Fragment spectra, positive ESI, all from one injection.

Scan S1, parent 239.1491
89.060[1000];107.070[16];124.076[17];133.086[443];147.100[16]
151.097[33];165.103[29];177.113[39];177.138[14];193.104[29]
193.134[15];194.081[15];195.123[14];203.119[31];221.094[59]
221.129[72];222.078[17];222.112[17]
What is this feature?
[M+H]+ of C10H22O6; best candidate, uncertain: pentaethylene glycol, OCCOCCOCCOCCOCCO. Confidence 0.52. Retention time: 128 s.
Chance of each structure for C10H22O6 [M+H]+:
- pentaethylene glycol, OCCOCCOCCOCCOCCO: 52%
- not listed: 48%
Peaks:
- 89.060 C4H9O2+ loss of C6H14O4

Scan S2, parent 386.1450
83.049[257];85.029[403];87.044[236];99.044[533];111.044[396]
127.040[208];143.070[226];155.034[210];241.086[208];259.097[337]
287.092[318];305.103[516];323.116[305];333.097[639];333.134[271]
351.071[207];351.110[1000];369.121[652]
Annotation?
Likely formula C17H20O9 ([M+NH4]+, ion C17H24NO9+). Confidence 0.95. Retention time: 128 s.
Peaks:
- 333.097 C17H17O7+ loss of 2 H2O + NH3
- 305.103 C16H17O6+ loss of CH7NO3
- 287.092 C16H15O5+ loss of CH9NO4
- 259.097 C15H15O4+ loss of C2H9NO5
- 241.086 C15H13O3+ loss of C2H11NO6
- 155.034 C7H7O4+
- 143.070 C7H11O3+
- 127.040 C6H7O3+
- 111.044 C6H7O2+
- 99.044 C5H7O2+
- 87.044 C4H7O2+
- 85.029 C4H5O2+
- 83.049 C5H7O+

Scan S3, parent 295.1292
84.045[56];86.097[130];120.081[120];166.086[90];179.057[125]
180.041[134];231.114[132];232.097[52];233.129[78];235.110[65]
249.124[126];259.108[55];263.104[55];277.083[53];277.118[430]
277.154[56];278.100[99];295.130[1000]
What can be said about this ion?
Likely formula C14H18N2O5 ([M+H]+, ion C14H19N2O5+). Confidence 0.78. Retention time: 132 s.
Peaks:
- 295.130 C14H19N2O5+ precursor
- 277.118 C14H17N2O4+ loss of H2O
- 263.104 C13H15N2O4+ loss of CH4O
- 259.108 C14H15N2O3+ loss of 2 H2O
- 249.124 C13H17N2O3+ loss of CH2O2
- 233.129 C13H17N2O2+ loss of CH2O3
- 232.097 C13H14NO3+ loss of CH5NO2
- 166.086 C9H12NO2+ loss of C5H7NO3
- 120.081 C8H10N+ loss of C6H9NO5
- 86.097 C5H12N+
- 84.045 C4H6NO+

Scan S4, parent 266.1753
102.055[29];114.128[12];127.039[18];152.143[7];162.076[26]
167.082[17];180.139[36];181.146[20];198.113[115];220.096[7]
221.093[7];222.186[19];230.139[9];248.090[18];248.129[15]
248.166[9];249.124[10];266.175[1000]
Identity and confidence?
Likely formula C15H23NO3 ([M+H]+, ion C15H24NO3+). A better scan would help confirm this. Confidence 0.82. Retention time: 133 s.
Chance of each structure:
- CC(C)=CCCC(C)=CCN1C(=O)CCC1C(=O)O as [M+H]+ (in silico): 14%
- N-geranyl-L-glutamic acid, CC(C)=CCCC(C)=CCNC(CCC(=O)O)C(=O)O as [M+H-H2O]+: 8%
- CC(C)=CCCC(C)=CCN1CC(C(=O)O)CC1=O as [M+H]+: 3%
- not listed: 75%
Peaks:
- 266.175 C15H24NO3+ precursor
- 222.186 C14H24NO+ loss of CO2
- 198.113 C10H16NO3+ loss of C5H8
- 180.139 C11H18NO+ loss of C4H6O2
- 152.143 C10H18N+ loss of C5H6O3
- 127.039 C6H7O3+ loss of C9H17N
- 114.128 C7H16N+ loss of C8H8O3
- 102.055 C4H8NO2+ loss of C11H16O

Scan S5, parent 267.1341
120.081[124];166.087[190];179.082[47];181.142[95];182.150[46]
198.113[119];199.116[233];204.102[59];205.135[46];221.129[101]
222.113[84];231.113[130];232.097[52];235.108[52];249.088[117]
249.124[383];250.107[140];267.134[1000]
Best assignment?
Likely formula C13H18N2O4 ([M+H]+, ion C13H19N2O4+). Confidence 0.72. Retention time: 135 s.
Peaks:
- 267.134 C13H19N2O4+ precursor
- 250.107 C13H16NO4+ loss of NH3
- 249.124 C13H17N2O3+ loss of H2O
- 235.108 C12H15N2O3+ loss of CH4O
- 232.097 C13H14NO3+ loss of H2O + NH3
- 231.113 C13H15N2O2+ loss of 2 H2O
- 222.113 C12H16NO3+ loss of CH3NO
- 221.129 C12H17N2O2+ loss of CH2O2
- 205.135 C12H17N2O+ loss of CH2O3
- 204.102 C12H14NO2+ loss of CH5NO2
- 198.113 C10H16NO3+ loss of C3H3NO
- 179.082 C9H11N2O2+ loss of C4H8O2
- 166.087 C9H12NO2+ loss of C4H7NO2
- 120.081 C8H10N+ loss of C5H9NO4

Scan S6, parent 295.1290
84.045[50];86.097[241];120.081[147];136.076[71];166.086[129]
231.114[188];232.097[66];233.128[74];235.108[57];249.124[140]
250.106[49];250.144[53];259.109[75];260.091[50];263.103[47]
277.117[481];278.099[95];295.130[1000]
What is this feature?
The ion is C14H19N2O5+. Confidence 1.00. Retention time: 139 s.
Peaks:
- 295.130 C14H19N2O5+ precursor
- 263.103 C13H15N2O4+ loss of CH4O
- 260.091 C14H14NO4+ loss of H2O + NH3
- 249.124 C13H17N2O3+ loss of CH2O2
- 235.108 C12H15N2O3+ loss of C2H4O2
- 233.128 C13H17N2O2+ loss of CH2O3
- 232.097 C13H14NO3+ loss of CH5NO2
- 231.114 C13H15N2O2+ loss of CH2O2 + H2O
- 166.086 C9H12NO2+ loss of C5H7NO3
- 136.076 C8H10NO+ loss of C6H9NO4
- 120.081 C8H10N+ loss of C6H9NO5
- 86.097 C5H12N+
- 84.045 C4H6NO+

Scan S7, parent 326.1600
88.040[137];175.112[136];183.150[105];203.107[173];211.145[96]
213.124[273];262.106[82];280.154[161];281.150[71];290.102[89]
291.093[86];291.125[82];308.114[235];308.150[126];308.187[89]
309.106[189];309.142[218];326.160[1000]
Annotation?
Tentative composition C16H24NO6+. Confidence 0.56. Retention time: 139 s.
Peaks:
- 326.160 C16H24NO6+ precursor
- 308.150 C16H22NO5+ loss of H2O
- 280.154 C15H22NO4+ loss of CH2O2
- 203.107 C13H15O2+ loss of C3H9NO4
- 175.112 C12H15O+ loss of C4H9NO5
- 88.040 C3H6NO2+

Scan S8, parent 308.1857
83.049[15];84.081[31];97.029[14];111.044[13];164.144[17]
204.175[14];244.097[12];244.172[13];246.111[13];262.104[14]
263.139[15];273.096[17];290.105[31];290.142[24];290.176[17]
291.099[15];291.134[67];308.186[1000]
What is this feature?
Tentative composition C17H26NO4+. A better scan would help confirm this. Retention time: 140 s.

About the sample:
Source given for the study: Ocean Environmental Samples
Acquired on: Q Exactive
Setting: ocean, CCE P2107 cruise
Method: Q Exactive
Dataset: 220420 CCEP2107JA EnvMetabOrbi
Repository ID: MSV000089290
